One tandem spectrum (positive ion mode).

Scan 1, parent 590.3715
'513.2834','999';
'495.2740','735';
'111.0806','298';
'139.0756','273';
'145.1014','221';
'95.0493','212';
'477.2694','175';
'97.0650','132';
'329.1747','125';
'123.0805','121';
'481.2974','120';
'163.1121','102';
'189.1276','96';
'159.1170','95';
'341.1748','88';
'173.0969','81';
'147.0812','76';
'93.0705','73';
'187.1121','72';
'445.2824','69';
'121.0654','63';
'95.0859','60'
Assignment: [M+NH4]+ of C33H48O8; best candidate, uncertain: CCC(=O)OC(C)(C)C=CC(=O)C(C)(O)C1C(O)CC2(C)C3CC=C4C(CC(O)C(=O)C4(C)C)C3(C)C(=O)CC12C. A better scan would help confirm this. (p = 0.52). It comes off at 4.4 min.
Annotated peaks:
93.0705 = C7H9+
95.0493 = C6H7O+
95.0859 = C7H11+
97.0650 = C6H9O+
111.0806 = C7H11O+
121.0654 = C8H9O+
123.0805 = C8H11O+
139.0756 = C8H11O2+
145.1014 = C11H13+
147.0812 = C10H11O+
159.1170 = C12H15+
163.1121 = C11H15O+
173.0969 = C12H13O+
187.1121 = C13H15O+
189.1276 = C13H17O+
329.1747 = C20H25O4+
341.1748 = C21H25O4+
481.2974 = C30H41O5+
495.2740 = C30H39O6+ (C3H13NO2 lost)
513.2834 = C30H41O7+ (C3H11NO lost)
Chance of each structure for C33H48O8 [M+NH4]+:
CCC(=O)OC(C)(C)C=CC(=O)C(C)(O)C1C(O)CC2(C)C3CC=C4C(CC(O)C(=O)C4(C)C)C3(C)C(=O)CC12C, p=0.52
none of these, p=0.48

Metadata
Sample origin: Cucumis melo
Mass spectrometer: Q Exactive
Preparation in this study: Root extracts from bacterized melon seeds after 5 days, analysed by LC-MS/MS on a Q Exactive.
Sample metadata: treatment: uninoculated control; material: seed root; time: 5 days; setting: root position: inicio
Project: Bacterized roots 3
Accession: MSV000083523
